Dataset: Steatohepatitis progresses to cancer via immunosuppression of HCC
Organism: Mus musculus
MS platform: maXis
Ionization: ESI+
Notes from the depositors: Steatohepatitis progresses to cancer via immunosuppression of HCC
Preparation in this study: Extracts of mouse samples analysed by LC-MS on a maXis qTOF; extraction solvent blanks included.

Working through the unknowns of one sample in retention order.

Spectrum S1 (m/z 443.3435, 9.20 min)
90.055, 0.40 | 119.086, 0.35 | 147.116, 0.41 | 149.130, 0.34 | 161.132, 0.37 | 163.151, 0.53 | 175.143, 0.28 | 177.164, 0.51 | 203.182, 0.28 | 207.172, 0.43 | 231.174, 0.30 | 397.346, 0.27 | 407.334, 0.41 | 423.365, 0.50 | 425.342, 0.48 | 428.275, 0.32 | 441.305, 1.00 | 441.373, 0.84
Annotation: Low-mass fragments fit 161.132 C12H17+, 147.116 C11H15+, 119.086 C9H11+, 90.055 C3H8NO2+.

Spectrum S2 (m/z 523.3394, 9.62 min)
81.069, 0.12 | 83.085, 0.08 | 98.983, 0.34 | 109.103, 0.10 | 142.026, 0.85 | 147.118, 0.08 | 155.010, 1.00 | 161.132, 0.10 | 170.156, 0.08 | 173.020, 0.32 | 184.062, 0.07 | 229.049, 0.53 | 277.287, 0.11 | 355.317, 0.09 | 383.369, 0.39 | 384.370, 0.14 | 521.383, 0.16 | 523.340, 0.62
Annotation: Low-mass fragments fit 161.132 C12H17+, 83.085 C6H11+.

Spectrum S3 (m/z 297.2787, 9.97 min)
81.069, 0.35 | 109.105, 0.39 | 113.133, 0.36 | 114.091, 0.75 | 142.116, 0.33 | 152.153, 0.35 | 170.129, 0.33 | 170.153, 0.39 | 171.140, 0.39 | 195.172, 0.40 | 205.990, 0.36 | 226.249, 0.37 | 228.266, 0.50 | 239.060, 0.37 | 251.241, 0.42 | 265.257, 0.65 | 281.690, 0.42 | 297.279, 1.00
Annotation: Ion formula probably C19H37O2+. This scan alone may not settle the call.

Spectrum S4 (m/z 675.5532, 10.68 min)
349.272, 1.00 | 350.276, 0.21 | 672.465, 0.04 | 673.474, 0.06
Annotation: Ion C40H76NaO6+, likely [2M+Na]+ of C20H38O3; structure open. Class: Fatty Acyls. Another ion of the same compound would help confirm this. Confidence 0.90.
Annotated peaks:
  349.272 C20H38NaO3+

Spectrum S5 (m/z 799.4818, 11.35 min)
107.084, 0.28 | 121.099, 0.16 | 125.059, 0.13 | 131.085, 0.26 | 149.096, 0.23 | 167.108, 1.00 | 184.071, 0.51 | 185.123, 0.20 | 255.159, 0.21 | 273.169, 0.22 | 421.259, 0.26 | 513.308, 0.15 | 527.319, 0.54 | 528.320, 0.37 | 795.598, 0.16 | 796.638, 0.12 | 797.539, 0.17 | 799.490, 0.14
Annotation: Low-mass fragments fit 131.085 C10H11+.

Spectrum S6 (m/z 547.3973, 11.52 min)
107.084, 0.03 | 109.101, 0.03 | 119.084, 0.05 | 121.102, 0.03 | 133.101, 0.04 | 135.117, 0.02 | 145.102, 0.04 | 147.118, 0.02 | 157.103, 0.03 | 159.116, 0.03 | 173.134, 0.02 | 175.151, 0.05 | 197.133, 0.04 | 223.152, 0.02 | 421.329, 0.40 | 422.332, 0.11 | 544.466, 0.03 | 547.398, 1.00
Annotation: Low-mass fragments fit 159.116 C12H15+, 135.117 C10H15+, 133.101 C10H13+, 121.102 C9H13+, 109.101 C8H13+.

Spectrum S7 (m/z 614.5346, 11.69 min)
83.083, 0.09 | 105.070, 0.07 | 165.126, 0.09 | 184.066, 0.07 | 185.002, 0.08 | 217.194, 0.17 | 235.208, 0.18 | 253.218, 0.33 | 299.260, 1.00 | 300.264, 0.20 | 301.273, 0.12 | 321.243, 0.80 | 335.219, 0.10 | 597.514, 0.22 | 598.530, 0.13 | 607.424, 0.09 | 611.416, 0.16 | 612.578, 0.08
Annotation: Ion formula probably C36H72NO6+. This scan alone may not settle the call. Confidence 0.60.
Annotated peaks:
  105.070 C8H9+
  217.194 C16H25+
  299.260 C21H33N+•
  301.273 C18H37O3+
  321.243 C20H33O3+

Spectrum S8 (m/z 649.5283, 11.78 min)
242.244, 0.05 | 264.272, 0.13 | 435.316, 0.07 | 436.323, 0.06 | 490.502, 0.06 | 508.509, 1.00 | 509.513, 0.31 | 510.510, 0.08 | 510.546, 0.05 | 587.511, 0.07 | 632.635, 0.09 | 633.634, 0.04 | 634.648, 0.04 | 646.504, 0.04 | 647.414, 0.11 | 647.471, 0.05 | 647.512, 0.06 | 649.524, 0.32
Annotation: Probably PE-Cer 33:0;O2, C35H73N2O6P, as [M+H]+. Confidence 0.75.
Annotated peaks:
  508.509 C33H66NO2+
  649.524 precursor
